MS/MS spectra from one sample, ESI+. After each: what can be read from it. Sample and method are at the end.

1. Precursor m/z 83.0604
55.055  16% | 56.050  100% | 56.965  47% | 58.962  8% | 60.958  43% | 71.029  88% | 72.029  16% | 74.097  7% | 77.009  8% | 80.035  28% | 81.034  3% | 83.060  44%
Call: The ion is C4H7N2+. A better scan would help confirm this. Much of the strong signal is not assigned to this ion. RT 4.5 min.

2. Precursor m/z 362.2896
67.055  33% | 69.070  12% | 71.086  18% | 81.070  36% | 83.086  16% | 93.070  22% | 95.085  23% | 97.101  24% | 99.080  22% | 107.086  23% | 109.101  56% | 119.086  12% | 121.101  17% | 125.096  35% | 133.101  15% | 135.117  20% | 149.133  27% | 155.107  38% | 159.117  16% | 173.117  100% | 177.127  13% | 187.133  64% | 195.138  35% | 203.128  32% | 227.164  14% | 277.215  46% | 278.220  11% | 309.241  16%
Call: C19H40NO5+; most likely C19H36O5 as [M+NH4]+. No structure assigned. Likely class: Fatty Acyls. RT 4.5 min.
Peak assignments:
m/z 67.055 C5H7+
m/z 69.070 C5H9+
m/z 71.086 C5H11+
m/z 81.070 C6H9+
m/z 83.086 C6H11+
m/z 93.070 C7H9+
m/z 95.085 C7H11+
m/z 97.101 C7H13+
m/z 99.080 C6H11O+
m/z 107.086 C8H11+
m/z 109.101 C8H13+
m/z 119.086 C9H11+
m/z 125.096 C8H13O+
m/z 133.101 C10H13+
m/z 135.117 C10H15+
m/z 149.133 C11H17+
m/z 155.107 C9H15O2+
m/z 159.117 C12H15+
m/z 173.117 C9H17O3+
m/z 177.127 C12H17O+
m/z 187.133 C10H19O3+
m/z 195.138 C12H19O2+
m/z 203.128 C10H19O4+
m/z 277.215 C18H29O2+
m/z 309.241 C19H33O3+

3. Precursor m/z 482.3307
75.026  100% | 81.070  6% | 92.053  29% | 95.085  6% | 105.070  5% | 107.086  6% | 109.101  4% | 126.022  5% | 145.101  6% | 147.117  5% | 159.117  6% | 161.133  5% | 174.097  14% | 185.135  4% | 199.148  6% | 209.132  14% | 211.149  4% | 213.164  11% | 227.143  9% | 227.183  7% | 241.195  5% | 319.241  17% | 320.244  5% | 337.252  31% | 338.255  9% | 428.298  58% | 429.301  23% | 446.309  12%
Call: [M+H]+ of C27H47NO4S; a weak lead is CSCCNC(=O)CCC(C)C1CCC2C3C(O)CC4CC(O)CCC4(C)C3CC(O)C12C or something close to it. RT 4.5 min.
Possible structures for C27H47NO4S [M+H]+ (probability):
CSCCNC(=O)CCC(C)C1CCC2C3C(O)CC4CC(O)CCC4(C)C3CC(O)C12C 0.40
CSCCNC(=O)CCC(C)C1CCC2C3C(O)C(O)C4CC(O)CCC4(C)C3CCC12C 0.13
something else 0.47
Peak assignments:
m/z 75.026 C3H7S+
m/z 81.070 C6H9+
m/z 92.053 C3H10NS+
m/z 95.085 C7H11+
m/z 105.070 C8H9+
m/z 107.086 C8H11+
m/z 109.101 C8H13+
m/z 126.022 C2H8NO3S+
m/z 145.101 C11H13+
m/z 147.117 C11H15+
m/z 159.117 C12H15+
m/z 161.133 C12H17+
m/z 185.135 C11H21S+
m/z 199.148 C15H19+
m/z 209.132 C16H17+
m/z 211.149 C16H19+
m/z 213.164 C16H21+
m/z 227.143 C16H19O+
m/z 227.183 C14H27S+
m/z 241.195 C18H25+
m/z 319.241 C24H31+
m/z 337.252 C24H33O+
m/z 428.298 C27H42NOS+
m/z 446.309 C27H44NO2S+

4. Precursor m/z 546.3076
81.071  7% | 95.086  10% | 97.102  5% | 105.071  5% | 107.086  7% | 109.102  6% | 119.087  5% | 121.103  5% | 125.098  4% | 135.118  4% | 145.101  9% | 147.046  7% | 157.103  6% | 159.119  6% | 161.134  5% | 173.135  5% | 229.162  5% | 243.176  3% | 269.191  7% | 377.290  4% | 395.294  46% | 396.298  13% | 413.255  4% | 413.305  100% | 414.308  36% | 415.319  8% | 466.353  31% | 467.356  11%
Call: Ion formula probably C27H48NO8S+. A better scan would help confirm this. RT 4.5 min.

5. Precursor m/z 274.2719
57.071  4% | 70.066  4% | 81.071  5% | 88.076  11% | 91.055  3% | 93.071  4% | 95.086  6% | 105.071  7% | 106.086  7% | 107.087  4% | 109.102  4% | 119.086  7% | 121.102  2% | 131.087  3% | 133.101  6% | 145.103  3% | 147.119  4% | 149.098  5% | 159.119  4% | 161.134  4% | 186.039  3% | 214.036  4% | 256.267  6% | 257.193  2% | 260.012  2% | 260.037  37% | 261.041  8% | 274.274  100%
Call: The ion is C16H36NO2+. RT 4.5 min.

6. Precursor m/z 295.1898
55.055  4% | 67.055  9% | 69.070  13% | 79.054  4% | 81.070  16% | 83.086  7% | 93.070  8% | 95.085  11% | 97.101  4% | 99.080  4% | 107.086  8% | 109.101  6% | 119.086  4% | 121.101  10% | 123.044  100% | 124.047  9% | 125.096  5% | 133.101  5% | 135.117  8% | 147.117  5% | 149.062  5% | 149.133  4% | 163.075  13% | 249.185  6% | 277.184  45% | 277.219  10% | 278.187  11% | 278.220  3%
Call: C17H27O4+; most likely C17H26O4 as [M+H]+. No structure assigned. RT 4.5 min.
Possible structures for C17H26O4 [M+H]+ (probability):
O=C(O)CCCCCCCCCCc1cc(O)cc(O)c1 (in silico) 0.17
11-(3,4-dihydroxyphenyl)undecanoic acid, O=C(O)CCCCCCCCCCc1ccc(O)c(O)c1 0.08
something else 0.75
Peak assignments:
m/z 55.055 C4H7+
m/z 67.055 C5H7+
m/z 69.070 C5H9+
m/z 79.054 C6H7+
m/z 81.070 C6H9+
m/z 83.086 C6H11+
m/z 93.070 C7H9+
m/z 95.085 C7H11+
m/z 99.080 C6H11O+
m/z 107.086 C8H11+
m/z 109.101 C8H13+
m/z 119.086 C9H11+
m/z 123.044 C7H7O2+
m/z 125.096 C8H13O+
m/z 133.101 C10H13+
m/z 135.117 C10H15+
m/z 147.117 C11H15+
m/z 149.133 C11H17+
m/z 163.075 C10H11O2+
m/z 249.185 C16H25O2+

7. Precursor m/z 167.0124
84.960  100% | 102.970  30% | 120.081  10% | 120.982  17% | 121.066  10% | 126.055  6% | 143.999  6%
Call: Likely inorganic or metal-containing ion. RT 4.6 min.

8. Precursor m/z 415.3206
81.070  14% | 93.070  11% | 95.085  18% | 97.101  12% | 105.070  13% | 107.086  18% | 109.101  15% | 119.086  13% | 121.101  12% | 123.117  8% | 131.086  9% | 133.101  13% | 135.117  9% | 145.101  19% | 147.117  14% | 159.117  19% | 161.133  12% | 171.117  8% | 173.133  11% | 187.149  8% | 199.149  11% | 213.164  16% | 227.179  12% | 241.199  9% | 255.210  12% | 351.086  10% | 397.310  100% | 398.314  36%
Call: [M+H-2H2O]+ of C27H46O5; probably trihydroxycholestanoic acid, CC(CCCC(C)C1CCC2C3C(O)CC4CC(O)CCC4(C)C3CC(O)C12C)C(=O)O or a near isomer. RT 4.6 min.
Possible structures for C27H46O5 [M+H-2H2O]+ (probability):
trihydroxycholestanoic acid, CC(CCCC(C)C1CCC2C3C(O)CC4CC(O)CCC4(C)C3CC(O)C12C)C(=O)O 0.21
CC(CCCC(C)C1CC(O)C2C3C(O)CC4CC(O)CCC4(C)C3CCC12C)C(=O)O 0.06
CCC1C(O)C2C(CC(O)C3(C)C(C(C)CC(C)C(=O)O)CCC23)C2(C)CCC(O)CC12 0.04
something else 0.69
Peak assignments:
m/z 81.070 C6H9+
m/z 93.070 C7H9+
m/z 95.085 C7H11+
m/z 97.101 C7H13+
m/z 105.070 C8H9+
m/z 107.086 C8H11+
m/z 109.101 C8H13+
m/z 119.086 C9H11+
m/z 123.117 C9H15+
m/z 131.086 C10H11+
m/z 133.101 C10H13+
m/z 135.117 C10H15+
m/z 145.101 C11H13+
m/z 147.117 C11H15+
m/z 159.117 C12H15+
m/z 161.133 C12H17+
m/z 171.117 C13H15+
m/z 173.133 C13H17+
m/z 187.149 C14H19+
m/z 199.149 C15H19+
m/z 213.164 C16H21+
m/z 227.179 C17H23+
m/z 255.210 C19H27+
m/z 397.310 C27H41O2+

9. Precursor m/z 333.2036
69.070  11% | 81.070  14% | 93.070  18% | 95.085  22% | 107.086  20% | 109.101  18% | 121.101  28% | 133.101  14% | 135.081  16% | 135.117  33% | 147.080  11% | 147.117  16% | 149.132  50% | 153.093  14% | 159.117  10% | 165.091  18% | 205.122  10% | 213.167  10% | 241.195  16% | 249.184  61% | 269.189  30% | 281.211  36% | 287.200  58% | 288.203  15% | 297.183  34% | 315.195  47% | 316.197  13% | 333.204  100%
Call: C20H29O4+; most likely C20H28O4 as [M+H]+. No structure assigned. RT 4.6 min.
Possible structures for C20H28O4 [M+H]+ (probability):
pinusolidic acid, C=C1CCC2C(C)(C(=O)O)CCCC2(C)C1CCC1=CCOC1=O 0.26
CC1CCC2C3(C)CCCC2(OC3=O)C1(C)CCC1=CC(=O)OC1 0.07
something else 0.67
Peak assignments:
m/z 69.070 C5H9+
m/z 81.070 C6H9+
m/z 93.070 C7H9+
m/z 95.085 C7H11+
m/z 107.086 C8H11+
m/z 109.101 C8H13+
m/z 133.101 C10H13+
m/z 135.081 C9H11O+
m/z 135.117 C10H15+
m/z 147.080 C10H11O+
m/z 147.117 C11H15+
m/z 149.132 C11H17+
m/z 159.117 C12H15+
m/z 165.091 C10H13O2+
m/z 205.122 C13H17O2+
m/z 241.195 C18H25+
m/z 249.184 C16H25O2+
m/z 269.189 C19H25O+
m/z 287.200 C19H27O2+
m/z 297.183 C20H25O2+
m/z 315.195 C20H27O3+
m/z 333.204 C20H29O4+ precursor

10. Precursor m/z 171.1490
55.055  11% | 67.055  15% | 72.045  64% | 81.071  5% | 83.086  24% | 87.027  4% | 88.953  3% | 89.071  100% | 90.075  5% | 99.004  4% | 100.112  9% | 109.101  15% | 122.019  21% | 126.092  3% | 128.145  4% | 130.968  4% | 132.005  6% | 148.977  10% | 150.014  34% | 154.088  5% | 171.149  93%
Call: [M+H]+ of C9H18N2O; best candidate, uncertain: 3-Cyclohexyl-1,1-dimethylurea, CN(C)C(=O)NC1CCCCC1. RT 4.7 min.
Possible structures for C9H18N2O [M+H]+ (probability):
3-Cyclohexyl-1,1-dimethylurea, CN(C)C(=O)NC1CCCCC1 0.61
something else 0.39
Peak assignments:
m/z 55.055 C4H7+
m/z 67.055 C5H7+
m/z 72.045 C3H6NO+
m/z 81.071 C6H9+
m/z 83.086 C6H11+
m/z 89.071 C3H9N2O+
m/z 100.112 C6H14N+
m/z 109.101 C8H13+
m/z 171.149 C9H19N2O+ precursor

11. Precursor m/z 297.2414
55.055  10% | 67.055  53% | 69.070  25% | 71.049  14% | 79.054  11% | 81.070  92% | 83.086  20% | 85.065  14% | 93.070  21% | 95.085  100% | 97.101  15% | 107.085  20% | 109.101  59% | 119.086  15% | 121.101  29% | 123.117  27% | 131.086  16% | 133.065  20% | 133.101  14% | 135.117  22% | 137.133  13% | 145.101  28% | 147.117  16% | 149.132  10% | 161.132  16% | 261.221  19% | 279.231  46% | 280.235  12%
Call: Tentatively the lipid FA 18:1;O2 (C18H34O4, [M+H-H2O]+). RT 4.7 min.
Peak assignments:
m/z 55.055 C4H7+
m/z 67.055 C5H7+
m/z 69.070 C5H9+
m/z 71.049 C4H7O+
m/z 79.054 C6H7+
m/z 81.070 C6H9+
m/z 83.086 C6H11+
m/z 85.065 C5H9O+
m/z 93.070 C7H9+
m/z 95.085 C7H11+
m/z 97.101 C7H13+
m/z 107.085 C8H11+
m/z 109.101 C8H13+
m/z 119.086 C9H11+
m/z 123.117 C9H15+
m/z 131.086 C10H11+
m/z 133.065 C9H9O+
m/z 133.101 C10H13+
m/z 135.117 C10H15+
m/z 137.133 C10H17+
m/z 145.101 C11H13+
m/z 147.117 C11H15+
m/z 149.132 C11H17+
m/z 161.132 C12H17+
m/z 261.221 C18H29O+
m/z 279.231 C18H31O2+

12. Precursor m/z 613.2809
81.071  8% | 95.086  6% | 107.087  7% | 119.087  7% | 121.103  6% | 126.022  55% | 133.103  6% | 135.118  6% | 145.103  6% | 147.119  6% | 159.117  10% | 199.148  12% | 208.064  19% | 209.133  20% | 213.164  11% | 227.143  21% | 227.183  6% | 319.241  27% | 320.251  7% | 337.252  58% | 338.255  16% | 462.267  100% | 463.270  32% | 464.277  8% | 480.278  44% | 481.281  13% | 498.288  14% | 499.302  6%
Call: [M+NH4]+ of C26H45NO10S2; a weak lead is 3-Sulfocholyltaurine, CC(CCC(=O)NCCS(=O)(=O)O)C1CCC2C3C(O)CC4CC(OS(=O)(=O)O)CCC4(C)C3CC(O)C12C or something close to it. RT 4.8 min.
Possible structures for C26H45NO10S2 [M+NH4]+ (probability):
3-Sulfocholyltaurine, CC(CCC(=O)NCCS(=O)(=O)O)C1CCC2C3C(O)CC4CC(OS(=O)(=O)O)CCC4(C)C3CC(O)C12C 0.28
CC(CCC(=O)NCCS(=O)(=O)O)C1CCC2C3C(OS(=O)(=O)O)CC4CC(O)CCC4(C)C3CC(O)C12C 0.14
CC(CCC(=O)NCCS(=O)(=O)O)C1CCC2C3C(O)CC4CC(O)CCC4(C)C3CC(OS(=O)(=O)O)C12C (in silico) 0.03
something else 0.55
Peak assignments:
m/z 81.071 C6H9+
m/z 95.086 C7H11+
m/z 107.087 C8H11+
m/z 119.087 C9H11+
m/z 126.022 C2H8NO3S+
m/z 147.119 C8H19S+
m/z 159.117 C12H15+
m/z 199.148 C15H19+
m/z 208.064 C7H14NO4S+
m/z 213.164 C16H21+
m/z 227.143 C16H19O+
m/z 227.183 C14H27S+
m/z 498.288 C23H48NO6S2+

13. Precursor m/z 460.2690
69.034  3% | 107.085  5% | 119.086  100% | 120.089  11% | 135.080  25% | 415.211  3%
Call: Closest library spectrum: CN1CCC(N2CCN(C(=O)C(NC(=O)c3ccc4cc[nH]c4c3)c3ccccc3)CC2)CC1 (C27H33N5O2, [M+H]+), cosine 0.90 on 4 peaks; too weak to name it. No formula scored well. Low-mass fragments fit 119.086 C9H11+. RT 4.9 min.

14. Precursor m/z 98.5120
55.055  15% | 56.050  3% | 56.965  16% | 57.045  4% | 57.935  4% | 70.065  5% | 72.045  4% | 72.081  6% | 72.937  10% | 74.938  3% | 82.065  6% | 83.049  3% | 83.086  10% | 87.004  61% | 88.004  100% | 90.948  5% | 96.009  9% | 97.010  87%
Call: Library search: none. No formula scored well. RT 5.0 min.

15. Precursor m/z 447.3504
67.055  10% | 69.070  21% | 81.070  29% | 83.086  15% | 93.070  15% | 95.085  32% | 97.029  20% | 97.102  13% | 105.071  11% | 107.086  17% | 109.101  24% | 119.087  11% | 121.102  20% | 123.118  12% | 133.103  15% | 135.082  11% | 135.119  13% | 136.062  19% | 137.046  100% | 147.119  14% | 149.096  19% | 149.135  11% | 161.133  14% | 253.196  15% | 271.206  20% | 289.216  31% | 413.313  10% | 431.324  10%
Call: Ion formula probably C28H47O4+. A better scan would help confirm this. RT 5.0 min.
Peak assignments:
m/z 67.055 C5H7+
m/z 69.070 C5H9+
m/z 81.070 C6H9+
m/z 83.086 C6H11+
m/z 93.070 C7H9+
m/z 95.085 C7H11+
m/z 97.029 C5H5O2+
m/z 97.102 C7H13+
m/z 105.071 C8H9+
m/z 107.086 C8H11+
m/z 109.101 C8H13+
m/z 123.118 C9H15+
m/z 149.096 C10H13O+
m/z 161.133 C12H17+
m/z 271.206 C19H27O+
m/z 289.216 C19H29O2+

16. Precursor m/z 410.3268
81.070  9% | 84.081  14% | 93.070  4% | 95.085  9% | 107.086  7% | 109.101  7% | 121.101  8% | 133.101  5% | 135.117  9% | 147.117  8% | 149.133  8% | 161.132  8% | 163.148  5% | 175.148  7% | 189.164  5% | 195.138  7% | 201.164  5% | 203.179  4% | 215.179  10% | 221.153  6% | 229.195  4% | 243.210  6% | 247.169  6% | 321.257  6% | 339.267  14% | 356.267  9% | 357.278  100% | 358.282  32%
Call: [M+NH4]+ of C24H40O4; probably Deoxycholic acid, CC(CCC(=O)O)C1CCC2C3CCC4CC(O)CCC4(C)C3CC(O)C12C or a near isomer. RT 5.0 min.
Possible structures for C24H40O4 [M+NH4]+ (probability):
Deoxycholic acid, CC(CCC(=O)O)C1CCC2C3CCC4CC(O)CCC4(C)C3CC(O)C12C 0.41
Hyodeoxycholic acid, CC(CCC(=O)O)C1CCC2C3CC(O)C4CC(O)CCC4(C)C3CCC12C 0.08
ChenoDeoxyCholic acid, CC(CCC(=O)O)C1CCC2C3C(O)CC4CC(O)CCC4(C)C3CCC12C 0.08
CC(CCC(=O)O)C1CCC2C3CCC4CC(O)CCC4(C)C3C(O)CC12C 0.04
11beta,12beta-Dihydroxy-5beta-cholan-24-oic Acid, CC(CCC(=O)O)C1CCC2C3CCC4CCCCC4(C)C3C(O)C(O)C12C 0.04
something else 0.35
Peak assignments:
m/z 81.070 C6H9+
m/z 93.070 C7H9+
m/z 95.085 C7H11+
m/z 107.086 C8H11+
m/z 109.101 C8H13+
m/z 133.101 C10H13+
m/z 135.117 C10H15+
m/z 147.117 C11H15+
m/z 149.133 C11H17+
m/z 161.132 C12H17+
m/z 163.148 C12H19+
m/z 175.148 C13H19+
m/z 189.164 C14H21+
m/z 195.138 C12H19O2+
m/z 201.164 C15H21+
m/z 203.179 C15H23+
m/z 215.179 C16H23+
m/z 221.153 C14H21O2+
m/z 321.257 C24H33+
m/z 339.267 C24H35O+
m/z 357.278 C24H37O2+

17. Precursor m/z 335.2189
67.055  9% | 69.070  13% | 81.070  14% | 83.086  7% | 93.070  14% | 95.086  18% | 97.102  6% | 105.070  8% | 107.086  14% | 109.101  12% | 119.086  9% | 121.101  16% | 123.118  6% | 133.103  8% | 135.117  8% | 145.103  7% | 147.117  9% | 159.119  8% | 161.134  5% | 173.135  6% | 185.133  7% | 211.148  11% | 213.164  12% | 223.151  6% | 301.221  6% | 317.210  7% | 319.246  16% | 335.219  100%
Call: C20H31O4+; most likely C20H30O4 as [M+H]+. No structure assigned. RT 5.0 min.
Peak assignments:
m/z 67.055 C5H7+
m/z 69.070 C5H9+
m/z 81.070 C6H9+
m/z 83.086 C6H11+
m/z 93.070 C7H9+
m/z 95.086 C7H11+
m/z 97.102 C7H13+
m/z 105.070 C8H9+
m/z 107.086 C8H11+
m/z 109.101 C8H13+
m/z 119.086 C9H11+
m/z 135.117 C10H15+
m/z 147.117 C11H15+
m/z 185.133 C14H17+
m/z 213.164 C16H21+
m/z 317.210 C20H29O3+
m/z 335.219 C20H31O4+ precursor

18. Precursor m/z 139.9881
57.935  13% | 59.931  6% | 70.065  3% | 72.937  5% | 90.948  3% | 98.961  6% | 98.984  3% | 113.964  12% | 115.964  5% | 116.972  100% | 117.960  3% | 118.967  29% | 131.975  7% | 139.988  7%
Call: Likely inorganic or metal-containing ion. RT 5.1 min.

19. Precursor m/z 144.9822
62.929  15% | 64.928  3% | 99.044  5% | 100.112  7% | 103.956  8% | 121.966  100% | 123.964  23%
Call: Likely inorganic or metal-containing ion. RT 5.2 min.

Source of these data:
Organism or sample type: Mus musculus
Acquired on: Q-Exactive
Study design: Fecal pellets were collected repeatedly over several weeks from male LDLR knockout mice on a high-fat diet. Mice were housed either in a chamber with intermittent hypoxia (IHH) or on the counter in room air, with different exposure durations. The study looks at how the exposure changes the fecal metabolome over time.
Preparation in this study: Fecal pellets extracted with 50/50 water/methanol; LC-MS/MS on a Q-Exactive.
Sample metadata: material: feces; cage: 10; time: collection 1; latitude and longitude as deposited: 32.84 N, 117.26 W; medium: high-fat diet; genotype: LDLR knockout; dose: 4 weeks; treatment: intermittent hypoxia (IHH); extract: 50/50 water/methanol; setting: In chamber
Dataset: Mouse Fecal Metabolites
Tags: Mouse, Fecal, Feces
Repository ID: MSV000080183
